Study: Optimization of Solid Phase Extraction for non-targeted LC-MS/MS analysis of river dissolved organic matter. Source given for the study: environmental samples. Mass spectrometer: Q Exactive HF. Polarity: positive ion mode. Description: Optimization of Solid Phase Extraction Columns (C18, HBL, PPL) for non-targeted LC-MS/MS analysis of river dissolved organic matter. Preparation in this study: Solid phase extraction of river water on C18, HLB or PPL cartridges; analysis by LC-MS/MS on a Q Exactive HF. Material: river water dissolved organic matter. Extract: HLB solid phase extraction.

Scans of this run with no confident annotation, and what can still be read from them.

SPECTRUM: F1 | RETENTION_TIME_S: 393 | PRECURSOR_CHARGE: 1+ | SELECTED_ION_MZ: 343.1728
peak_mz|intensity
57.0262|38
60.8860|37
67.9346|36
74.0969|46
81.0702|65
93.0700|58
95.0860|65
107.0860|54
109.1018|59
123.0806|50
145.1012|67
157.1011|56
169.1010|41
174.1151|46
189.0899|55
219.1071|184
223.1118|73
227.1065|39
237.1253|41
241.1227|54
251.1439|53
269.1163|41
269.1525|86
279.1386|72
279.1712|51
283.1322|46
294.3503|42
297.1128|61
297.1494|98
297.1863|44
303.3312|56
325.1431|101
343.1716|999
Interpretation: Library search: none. No confident formula. By mass alone: 169.1010 C13H13+, 157.1011 C12H13+, 145.1012 C11H13+, 123.0806 C8H11O+, 109.1018 C8H13+, 107.0860 C8H11+, 95.0860 C7H11+, 93.0700 C7H9+, 81.0702 C6H9+, 74.0969 C4H12N+.

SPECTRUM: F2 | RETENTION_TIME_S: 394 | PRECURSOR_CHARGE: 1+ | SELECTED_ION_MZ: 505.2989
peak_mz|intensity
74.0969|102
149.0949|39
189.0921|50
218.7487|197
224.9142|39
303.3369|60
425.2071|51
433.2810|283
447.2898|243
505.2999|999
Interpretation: Tentative composition C23H46NaO10+. Another ion of the same compound would help confirm this.

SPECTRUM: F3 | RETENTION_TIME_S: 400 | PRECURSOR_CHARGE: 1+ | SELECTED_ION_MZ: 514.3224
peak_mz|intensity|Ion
57.0341|41|C3H5O+
59.0499|954|C3H7O+
73.0291|41|C3H5O2+
74.0969|87|
75.9566|19|
87.0446|999|C4H7O2+
89.0600|36|
99.0444|28|
103.0393|34|
103.0757|57|C5H11O2+
117.0549|594|C5H9O3+
117.0912|62|C6H13O2+
127.0754|42|C7H11O2+
130.9016|18|
131.0703|173|C6H11O3+
145.0855|55|C7H13O3+
175.1929|19|
183.1381|33|
278.1964|23|
356.8093|25|
472.8882|23|
Interpretation: Likely formula C23H44O11 ([M+NH4]+, ion C23H48NO11+). Confidence 0.83.

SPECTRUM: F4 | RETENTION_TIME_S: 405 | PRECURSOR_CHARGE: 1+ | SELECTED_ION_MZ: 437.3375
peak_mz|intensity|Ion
58.0658|203|C3H8N+
74.0968|131|C4H12N+
81.0704|53|C6H9+
105.0704|41|C8H9+
138.0912|50|C8H12NO+
149.0964|41|C10H13O+
149.8289|38|
178.1229|54|C11H16NO+
198.1120|57|C10H16NO3+
217.9908|175|
218.0166|63|
238.1427|106|
254.2116|366|C15H28NO2+
303.3358|53|
437.3371|999|C25H45N2O4+ precursor
Interpretation: Tentatively CC1(C)CC2(CC(C)(C)N1)OC1(CCCCCCCCCCC1)N(CCC(=O)O)C2=O or a related isomer (C25H44N2O4, [M+H]+). This scan alone may not settle the call. Confidence 0.51.
Ranked candidates for C25H44N2O4 [M+H]+: CC1(C)CC2(CC(C)(C)N1)OC1(CCCCCCCCCCC1)N(CCC(=O)O)C2=O: 0.35; other: 0.65

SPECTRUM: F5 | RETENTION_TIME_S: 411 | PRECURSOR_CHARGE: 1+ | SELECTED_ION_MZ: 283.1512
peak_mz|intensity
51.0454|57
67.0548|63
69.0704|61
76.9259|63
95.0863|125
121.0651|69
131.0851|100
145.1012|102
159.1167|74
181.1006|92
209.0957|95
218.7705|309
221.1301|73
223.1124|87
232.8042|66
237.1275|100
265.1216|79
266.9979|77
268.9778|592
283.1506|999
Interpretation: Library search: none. No confident formula. By mass alone: 159.1167 C12H15+, 145.1012 C11H13+, 69.0704 C5H9+, 67.0548 C5H7+.

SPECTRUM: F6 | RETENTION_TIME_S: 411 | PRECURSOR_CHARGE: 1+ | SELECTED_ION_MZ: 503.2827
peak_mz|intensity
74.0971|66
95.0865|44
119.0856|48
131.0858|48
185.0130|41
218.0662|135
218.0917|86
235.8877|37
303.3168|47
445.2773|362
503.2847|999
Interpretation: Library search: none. No confident formula. By mass alone: 131.0858 C10H11+, 119.0856 C9H11+.

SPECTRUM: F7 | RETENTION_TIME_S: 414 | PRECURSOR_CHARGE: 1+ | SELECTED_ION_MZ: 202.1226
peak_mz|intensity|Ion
86.0605|999|C4H8NO+
91.0547|595|C7H7+
98.0603|16|
117.0701|788|C9H9+ loss of C4H7NO
202.1224|19|C13H16NO+ precursor
Interpretation: Likely formula C13H15NO ([M+H]+, ion C13H16NO+). Confidence 0.80.

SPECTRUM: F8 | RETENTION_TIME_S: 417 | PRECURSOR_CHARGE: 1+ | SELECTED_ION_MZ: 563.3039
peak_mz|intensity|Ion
62.0215|19|
74.0970|37|
119.9047|19|
188.1698|19|
273.1678|23|C12H26NaO5+
331.1701|38|
389.2090|30|
447.2973|136|
505.2247|32|C21H38NaO12+ loss of C4H10
505.2991|407|C23H46NaO10+ loss of C2H2O2
563.3016|999|C25H48NaO12+ precursor
Interpretation: Likely formula C25H48O12 ([M+Na]+, ion C25H48NaO12+). Another ion of the same compound would help confirm this. Confidence 0.78.

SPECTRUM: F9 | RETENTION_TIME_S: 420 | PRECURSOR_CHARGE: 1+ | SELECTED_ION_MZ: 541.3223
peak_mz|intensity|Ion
59.0498|999|C3H7O+
73.0288|109|C3H5O2+
73.9965|49|
74.0967|105|
89.0603|53|C4H9O2+
109.9653|41|
117.0548|625|C5H9O3+
141.1057|38|
189.0897|43|
377.8825|50|
382.9140|39|
457.0544|38|
494.8014|36|
511.7834|42|
Interpretation: Tentative composition C25H49O12+. Another ion of the same compound would help confirm this. Confidence 0.90.

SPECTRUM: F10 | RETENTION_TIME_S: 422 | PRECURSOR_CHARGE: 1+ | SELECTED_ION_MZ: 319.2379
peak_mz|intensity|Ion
55.0185|72|C3H3O+
57.0705|88|C4H9+
69.0704|88|C5H9+
74.0971|999|C4H12N+
79.0544|72|C6H7+
81.0704|108|C6H9+
83.0497|99|C5H7O+
86.0605|603|C4H8NO+
93.0702|156|C7H9+
95.0860|129|C7H11+
98.0603|249|C5H8NO+
105.0705|100|C8H9+
107.0856|159|C8H11+
109.0650|85|C7H9O+
109.1014|104|C8H13+
119.0853|123|C9H11+
121.1011|77|C9H13+
123.0807|72|C8H11O+
133.1008|87|C10H13+
137.0968|116|C9H13O+
143.0850|116|C11H11+
147.1170|75|C11H15+
157.1012|109|C12H13+
159.1155|127|
161.0960|354|C11H13O+
171.1169|116|C13H15+
175.1102|69|
227.1430|79|C16H19O+ loss of C3H12N2O
231.1385|80|C15H19O2+ loss of C4H12N2
246.1499|429|C15H20NO2+ loss of C4H11N
255.1730|111|
259.1330|70|
273.1513|126|
273.1847|177|C18H25O2+ loss of CH6N2
301.1785|102|
303.3293|96|
Interpretation: Tentative composition C19H31N2O2+. Confidence 0.58.
Ranked candidates for C19H30N2O2 [M+H]+: CC12CCC3C(CCC4CC(=NO)CCC43C)C1CCC2=NO: 0.14; other: 0.86

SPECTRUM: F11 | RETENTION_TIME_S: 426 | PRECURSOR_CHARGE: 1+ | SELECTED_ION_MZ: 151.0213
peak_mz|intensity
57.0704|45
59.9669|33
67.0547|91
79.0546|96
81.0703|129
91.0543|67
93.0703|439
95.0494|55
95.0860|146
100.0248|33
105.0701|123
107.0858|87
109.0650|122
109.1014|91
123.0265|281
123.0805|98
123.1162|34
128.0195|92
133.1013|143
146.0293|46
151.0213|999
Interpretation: Tentative composition C8H7OS+.

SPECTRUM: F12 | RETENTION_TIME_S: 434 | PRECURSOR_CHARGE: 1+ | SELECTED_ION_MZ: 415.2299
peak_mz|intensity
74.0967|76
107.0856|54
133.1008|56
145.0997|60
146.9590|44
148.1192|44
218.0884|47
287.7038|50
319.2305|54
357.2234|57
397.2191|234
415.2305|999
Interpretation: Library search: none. No confident formula. Neutral losses: H2O to 397.2191. By mass alone: 107.0856 C8H11+, 74.0967 C4H12N+.

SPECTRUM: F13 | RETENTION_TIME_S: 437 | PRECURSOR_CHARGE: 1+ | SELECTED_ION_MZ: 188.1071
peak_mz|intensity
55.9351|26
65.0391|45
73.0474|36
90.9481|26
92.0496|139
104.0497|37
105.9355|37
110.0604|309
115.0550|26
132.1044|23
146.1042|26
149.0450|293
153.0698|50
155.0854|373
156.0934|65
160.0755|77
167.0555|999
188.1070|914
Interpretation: Likely formula C12H13NO ([M+H]+, ion C12H14NO+).

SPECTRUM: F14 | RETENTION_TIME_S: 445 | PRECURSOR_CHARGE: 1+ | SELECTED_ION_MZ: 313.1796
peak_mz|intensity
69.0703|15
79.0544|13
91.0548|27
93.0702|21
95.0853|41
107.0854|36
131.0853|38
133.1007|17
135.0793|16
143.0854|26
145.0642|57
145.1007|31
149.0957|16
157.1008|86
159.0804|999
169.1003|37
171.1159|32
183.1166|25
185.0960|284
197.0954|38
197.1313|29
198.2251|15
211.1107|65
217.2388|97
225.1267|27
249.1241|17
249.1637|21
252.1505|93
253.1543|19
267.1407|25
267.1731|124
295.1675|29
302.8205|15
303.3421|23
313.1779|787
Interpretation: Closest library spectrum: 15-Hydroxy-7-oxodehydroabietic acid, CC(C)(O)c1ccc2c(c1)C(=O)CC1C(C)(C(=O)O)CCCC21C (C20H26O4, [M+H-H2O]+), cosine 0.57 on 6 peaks; too weak to name it. Ranked ion formulas (unconfirmed): C20H25O3+ 0.96. If C20H25O3+: fragment formulas: 185.0960 C13H13O+, 159.0804 C11H11O+, 157.1008 C12H13+, 145.0642 C10H9O+, 95.0853 C7H11+.

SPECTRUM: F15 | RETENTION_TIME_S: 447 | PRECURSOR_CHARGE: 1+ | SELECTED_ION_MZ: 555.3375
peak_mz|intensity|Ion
59.0498|999|C3H7O+
64.9337|39|
73.0289|55|C3H5O2+
74.0968|88|
98.9791|39|
103.0752|159|C5H11O2+
117.0544|49|C5H9O3+
131.0703|485|C6H11O3+
204.8641|41|
265.7727|40|
299.8754|52|
306.0045|47|
510.3802|42|
Interpretation: Tentative composition C26H51O12+. Confidence 0.77.
